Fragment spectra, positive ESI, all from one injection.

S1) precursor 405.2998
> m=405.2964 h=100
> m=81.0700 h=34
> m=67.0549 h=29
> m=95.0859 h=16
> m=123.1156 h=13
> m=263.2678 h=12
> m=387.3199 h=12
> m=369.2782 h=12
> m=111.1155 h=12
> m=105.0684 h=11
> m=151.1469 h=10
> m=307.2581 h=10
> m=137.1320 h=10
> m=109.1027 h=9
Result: Neutral losses: 2 H2O to 369.2782. By mass alone: 137.1320 C10H17+, 95.0859 C7H11+, 81.0700 C6H9+, 67.0549 C5H7+. Tentative formulas, best first: C25H41O4+ 0.43.

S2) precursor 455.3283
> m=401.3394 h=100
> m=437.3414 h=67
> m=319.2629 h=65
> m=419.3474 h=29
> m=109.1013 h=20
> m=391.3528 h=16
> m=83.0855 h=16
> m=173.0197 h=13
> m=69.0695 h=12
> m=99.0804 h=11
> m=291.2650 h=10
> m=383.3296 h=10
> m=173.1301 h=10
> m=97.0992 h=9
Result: By mass alone: 109.1013 C8H13+, 99.0804 C6H11O+, 83.0855 C6H11+, 69.0695 C5H9+.

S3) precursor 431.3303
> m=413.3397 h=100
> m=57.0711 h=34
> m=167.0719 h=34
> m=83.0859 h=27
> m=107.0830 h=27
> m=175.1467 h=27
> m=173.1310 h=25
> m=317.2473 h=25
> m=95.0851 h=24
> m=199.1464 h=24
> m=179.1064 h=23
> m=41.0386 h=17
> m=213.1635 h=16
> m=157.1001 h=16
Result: By mass alone: 157.1001 C12H13+, 95.0851 C7H11+, 83.0859 C6H11+, 41.0386 C3H5+.

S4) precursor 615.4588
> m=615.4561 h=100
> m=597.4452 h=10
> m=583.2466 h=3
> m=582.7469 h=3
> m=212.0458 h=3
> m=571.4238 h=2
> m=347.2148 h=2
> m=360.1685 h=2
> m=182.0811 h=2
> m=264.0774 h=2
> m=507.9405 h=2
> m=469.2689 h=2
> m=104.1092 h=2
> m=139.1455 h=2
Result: Tentative formulas, best first: C33H63N2O8+ 0.29.

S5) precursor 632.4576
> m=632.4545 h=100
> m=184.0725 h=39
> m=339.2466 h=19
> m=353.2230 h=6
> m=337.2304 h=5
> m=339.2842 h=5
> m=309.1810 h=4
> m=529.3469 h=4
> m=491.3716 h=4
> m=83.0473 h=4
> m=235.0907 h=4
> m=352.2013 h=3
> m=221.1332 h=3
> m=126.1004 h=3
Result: No confident match or formula.

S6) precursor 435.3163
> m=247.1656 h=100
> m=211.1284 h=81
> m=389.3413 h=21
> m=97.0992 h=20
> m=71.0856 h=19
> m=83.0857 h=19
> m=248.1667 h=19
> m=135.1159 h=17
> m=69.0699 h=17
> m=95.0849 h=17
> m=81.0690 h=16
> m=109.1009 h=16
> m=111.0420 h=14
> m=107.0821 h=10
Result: By mass alone: 135.1159 C10H15+, 109.1009 C8H13+, 95.0849 C7H11+, 83.0857 C6H11+, 81.0690 C6H9+, 71.0856 C5H11+, 69.0699 C5H9+.

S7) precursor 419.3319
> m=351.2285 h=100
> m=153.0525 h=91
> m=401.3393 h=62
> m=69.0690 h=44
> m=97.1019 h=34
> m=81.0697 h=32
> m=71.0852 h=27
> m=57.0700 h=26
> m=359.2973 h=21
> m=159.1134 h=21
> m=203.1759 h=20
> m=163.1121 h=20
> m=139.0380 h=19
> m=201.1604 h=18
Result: By mass alone: 163.1121 C11H15O+, 97.1019 C7H13+, 81.0697 C6H9+, 71.0852 C5H11+, 69.0690 C5H9+, 57.0700 C4H9+.

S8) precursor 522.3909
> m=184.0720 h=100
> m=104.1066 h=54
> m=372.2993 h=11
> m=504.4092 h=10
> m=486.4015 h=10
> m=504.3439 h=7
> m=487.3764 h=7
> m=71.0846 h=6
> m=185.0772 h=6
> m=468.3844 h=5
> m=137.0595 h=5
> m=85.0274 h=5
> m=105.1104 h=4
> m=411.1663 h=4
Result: Likely formula C27H56NO6P ([M+H]+, ion C27H57NO6P+).

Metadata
Species: Homo sapiens
MS platform: 6545 Q-TOF LC/MS
Project: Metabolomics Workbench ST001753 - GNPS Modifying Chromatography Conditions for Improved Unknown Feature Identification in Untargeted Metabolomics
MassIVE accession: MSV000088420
